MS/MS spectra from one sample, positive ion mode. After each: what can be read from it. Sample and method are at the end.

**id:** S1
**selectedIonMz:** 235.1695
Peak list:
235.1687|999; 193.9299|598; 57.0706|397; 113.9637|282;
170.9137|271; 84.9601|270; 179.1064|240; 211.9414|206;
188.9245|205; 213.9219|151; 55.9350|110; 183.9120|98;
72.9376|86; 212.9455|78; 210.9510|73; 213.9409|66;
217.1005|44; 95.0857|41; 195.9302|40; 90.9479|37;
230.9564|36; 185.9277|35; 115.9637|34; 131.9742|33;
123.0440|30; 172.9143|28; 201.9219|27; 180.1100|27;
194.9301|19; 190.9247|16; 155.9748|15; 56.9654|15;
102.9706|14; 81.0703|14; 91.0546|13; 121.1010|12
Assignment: C15H23O2+; most likely C15H22O2 as [M+H]+. No structure assigned. Much of the strong signal is not assigned to this ion. Eluted at 7.2 min.

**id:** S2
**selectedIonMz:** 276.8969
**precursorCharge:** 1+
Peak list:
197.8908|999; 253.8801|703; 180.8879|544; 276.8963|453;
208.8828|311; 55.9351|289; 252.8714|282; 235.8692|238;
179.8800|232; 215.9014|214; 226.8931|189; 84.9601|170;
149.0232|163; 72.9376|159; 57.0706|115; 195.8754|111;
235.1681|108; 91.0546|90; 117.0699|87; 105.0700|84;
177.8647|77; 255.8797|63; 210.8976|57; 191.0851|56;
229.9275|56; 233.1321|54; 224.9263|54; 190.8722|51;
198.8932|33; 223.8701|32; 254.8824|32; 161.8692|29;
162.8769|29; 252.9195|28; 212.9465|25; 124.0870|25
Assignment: Reads as inorganic or metal-containing ion. Estimated probability 0.80. Eluted at 7.2 min.

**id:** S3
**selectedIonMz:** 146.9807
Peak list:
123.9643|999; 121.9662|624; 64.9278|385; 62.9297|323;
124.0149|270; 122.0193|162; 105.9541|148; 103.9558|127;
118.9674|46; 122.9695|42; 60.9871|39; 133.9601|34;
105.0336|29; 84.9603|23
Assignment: Reads as inorganic or metal-containing ion. This scan alone may not settle the call. Estimated probability 0.78. Eluted at 7.2 min.

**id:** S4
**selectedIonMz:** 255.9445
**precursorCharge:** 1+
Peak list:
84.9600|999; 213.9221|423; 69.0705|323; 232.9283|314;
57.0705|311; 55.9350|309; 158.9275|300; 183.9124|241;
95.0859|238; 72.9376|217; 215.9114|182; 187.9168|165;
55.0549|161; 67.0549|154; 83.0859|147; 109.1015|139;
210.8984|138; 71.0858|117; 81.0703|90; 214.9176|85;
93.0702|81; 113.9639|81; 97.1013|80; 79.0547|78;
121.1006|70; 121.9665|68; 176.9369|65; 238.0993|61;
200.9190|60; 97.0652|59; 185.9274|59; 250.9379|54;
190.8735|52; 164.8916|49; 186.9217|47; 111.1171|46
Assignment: Fragments with one fitting formula: 55.0549 C4H7+. Eluted at 7.2 min.

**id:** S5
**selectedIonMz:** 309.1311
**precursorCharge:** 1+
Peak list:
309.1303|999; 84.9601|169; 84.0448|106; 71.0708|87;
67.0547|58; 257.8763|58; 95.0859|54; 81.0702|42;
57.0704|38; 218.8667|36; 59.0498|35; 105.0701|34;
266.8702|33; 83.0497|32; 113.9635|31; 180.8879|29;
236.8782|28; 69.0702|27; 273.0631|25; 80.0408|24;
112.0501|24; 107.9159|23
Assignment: Fragments with one fitting formula: 112.0501 C4H6N3O+, 105.0701 C8H9+, 95.0859 C7H11+, 84.0448 C4H6NO+, 83.0497 C5H7O+, 81.0702 C6H9+, 69.0702 C5H9+, 67.0547 C5H7+, 59.0498 C3H7O+, 57.0704 C4H9+. Eluted at 7.3 min.

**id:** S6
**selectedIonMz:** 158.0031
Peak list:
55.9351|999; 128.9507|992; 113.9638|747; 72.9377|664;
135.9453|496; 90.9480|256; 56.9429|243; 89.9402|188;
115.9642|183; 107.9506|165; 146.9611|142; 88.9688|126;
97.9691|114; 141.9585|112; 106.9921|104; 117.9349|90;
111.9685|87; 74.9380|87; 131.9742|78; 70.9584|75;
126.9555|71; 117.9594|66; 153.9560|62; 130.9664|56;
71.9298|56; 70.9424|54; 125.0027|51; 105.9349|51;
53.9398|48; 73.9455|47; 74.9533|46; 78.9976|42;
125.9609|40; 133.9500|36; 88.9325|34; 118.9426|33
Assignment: Reads as inorganic or metal-containing ion. Estimated probability 0.80. Eluted at 7.3 min.

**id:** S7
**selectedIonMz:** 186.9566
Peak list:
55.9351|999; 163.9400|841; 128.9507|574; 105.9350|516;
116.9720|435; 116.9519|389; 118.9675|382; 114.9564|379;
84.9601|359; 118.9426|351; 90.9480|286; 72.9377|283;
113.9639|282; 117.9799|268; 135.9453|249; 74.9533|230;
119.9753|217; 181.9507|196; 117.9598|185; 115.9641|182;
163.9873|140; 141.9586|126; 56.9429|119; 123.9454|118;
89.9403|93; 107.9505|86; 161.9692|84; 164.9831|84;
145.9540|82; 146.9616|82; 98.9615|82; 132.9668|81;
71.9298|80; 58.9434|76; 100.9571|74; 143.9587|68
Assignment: Reads as inorganic or metal-containing ion. Estimated probability 0.80. Eluted at 7.3 min.

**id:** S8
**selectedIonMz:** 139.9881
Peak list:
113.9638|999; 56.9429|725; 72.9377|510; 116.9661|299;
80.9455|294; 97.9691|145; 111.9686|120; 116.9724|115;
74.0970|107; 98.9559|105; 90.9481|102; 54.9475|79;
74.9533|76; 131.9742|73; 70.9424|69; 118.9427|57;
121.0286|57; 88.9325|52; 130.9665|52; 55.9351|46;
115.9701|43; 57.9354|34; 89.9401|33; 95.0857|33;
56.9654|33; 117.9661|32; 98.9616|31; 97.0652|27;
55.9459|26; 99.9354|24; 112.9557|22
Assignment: Reads as inorganic or metal-containing ion. Estimated probability 0.80. Eluted at 7.3 min.

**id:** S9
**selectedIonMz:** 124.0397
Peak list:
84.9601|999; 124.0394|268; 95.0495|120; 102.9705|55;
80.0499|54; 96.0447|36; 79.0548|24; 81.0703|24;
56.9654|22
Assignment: Ion formula probably C6H6NO2+. The call may need more than this one scan. Much of the strong signal is not assigned to this ion. Eluted at 7.3 min.

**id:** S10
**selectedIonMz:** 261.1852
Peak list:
261.1842|999 = C17H25O2+ (precursor); 57.0706|377 = C4H9+; 205.1221|100 = C13H17O2+ (C4H8 lost); 237.9077|90;
84.9600|88; 219.8965|41; 163.1117|39 = C11H15O+ (C6H10O lost); 219.1739|36 = C15H23O+ (C2H2O lost);
145.1012|29 = C11H13+ (C6H12O2 lost); 259.1686|27; 208.8831|24; 159.1171|24 = C12H15+ (C5H10O2 lost);
56.9653|22; 135.0798|18 = C9H11O+ (C8H14O lost); 177.1271|18 = C12H17O+ (C5H8O lost); 58.0738|18;
121.0648|17 = C8H9O+ (C9H16O lost); 127.8871|15; 163.9083|15; 145.0645|14;
81.0705|14; 143.8817|14; 72.9376|14; 119.0855|13;
169.1008|8; 105.0700|8; 95.0858|8
Assignment: Composition C17H25O2+; not identified further. This scan alone may not settle the call. Estimated probability 0.97. Eluted at 7.3 min.
Chance of each structure for C17H24O2 [M+H]+: 0.08 CC(=O)c1cc(C(C)(C)C)c(C=O)c(C(C)(C)C)c1 (in silico) | 0.06 3-(3,5-ditert-butyl-4-hydroxyphenyl)prop-1-en-1-one, CC(C)(C)c1cc(CC=C=O)cc(C(C)(C)C)c1O | 0.86 not listed

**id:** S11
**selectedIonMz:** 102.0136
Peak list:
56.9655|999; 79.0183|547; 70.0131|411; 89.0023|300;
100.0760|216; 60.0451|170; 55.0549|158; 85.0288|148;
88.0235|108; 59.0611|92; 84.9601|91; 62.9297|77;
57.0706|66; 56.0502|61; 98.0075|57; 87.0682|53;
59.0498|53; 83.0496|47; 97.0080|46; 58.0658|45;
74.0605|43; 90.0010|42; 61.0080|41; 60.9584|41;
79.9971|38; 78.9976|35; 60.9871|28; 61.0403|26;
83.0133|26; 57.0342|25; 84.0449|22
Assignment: Unknown. Eluted at 7.3 min.

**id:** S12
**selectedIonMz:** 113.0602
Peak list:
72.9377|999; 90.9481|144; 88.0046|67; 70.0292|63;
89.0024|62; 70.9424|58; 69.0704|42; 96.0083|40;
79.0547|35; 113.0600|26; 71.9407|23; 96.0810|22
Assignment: Ion formula probably C6H9O2+. The call may need more than this one scan. Much of the strong signal is not assigned to this ion. Eluted at 7.3 min.

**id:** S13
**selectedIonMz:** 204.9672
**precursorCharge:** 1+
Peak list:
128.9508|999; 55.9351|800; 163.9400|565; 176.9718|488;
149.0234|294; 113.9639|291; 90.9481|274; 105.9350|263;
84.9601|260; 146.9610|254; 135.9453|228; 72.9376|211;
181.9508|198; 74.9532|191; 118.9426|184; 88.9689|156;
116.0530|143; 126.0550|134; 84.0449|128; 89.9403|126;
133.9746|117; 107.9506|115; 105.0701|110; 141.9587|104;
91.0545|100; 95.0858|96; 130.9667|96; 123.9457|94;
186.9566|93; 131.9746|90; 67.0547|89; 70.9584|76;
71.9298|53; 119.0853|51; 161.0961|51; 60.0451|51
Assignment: Reads as inorganic or metal-containing ion. Estimated probability 0.80. Eluted at 7.3 min.

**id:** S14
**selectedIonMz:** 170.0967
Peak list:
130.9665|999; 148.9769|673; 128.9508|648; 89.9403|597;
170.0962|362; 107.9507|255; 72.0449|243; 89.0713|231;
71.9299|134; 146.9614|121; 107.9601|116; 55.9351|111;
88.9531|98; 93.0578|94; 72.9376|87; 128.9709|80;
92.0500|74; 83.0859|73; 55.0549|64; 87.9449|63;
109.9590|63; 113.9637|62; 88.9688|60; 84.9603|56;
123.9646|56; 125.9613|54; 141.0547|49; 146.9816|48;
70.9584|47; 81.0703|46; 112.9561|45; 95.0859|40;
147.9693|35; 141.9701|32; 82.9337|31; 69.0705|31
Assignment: Ion formula probably C12H12N+. Much of the strong signal is not assigned to this ion. Eluted at 7.3 min.

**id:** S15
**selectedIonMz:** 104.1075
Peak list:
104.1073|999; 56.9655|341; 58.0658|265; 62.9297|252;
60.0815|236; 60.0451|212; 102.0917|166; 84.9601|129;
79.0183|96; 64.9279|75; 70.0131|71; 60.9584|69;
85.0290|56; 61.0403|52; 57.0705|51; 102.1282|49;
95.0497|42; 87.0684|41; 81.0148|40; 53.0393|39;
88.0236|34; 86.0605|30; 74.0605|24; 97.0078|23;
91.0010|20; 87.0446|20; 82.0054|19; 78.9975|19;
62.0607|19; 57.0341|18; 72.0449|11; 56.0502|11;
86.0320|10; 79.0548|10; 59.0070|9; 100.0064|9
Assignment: Ion formula probably C5H14NO+. Eluted at 7.3 min.

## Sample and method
Instrument: Q Exactive Plus
Method: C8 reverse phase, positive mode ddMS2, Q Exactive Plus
Run type: pooled QC
Title: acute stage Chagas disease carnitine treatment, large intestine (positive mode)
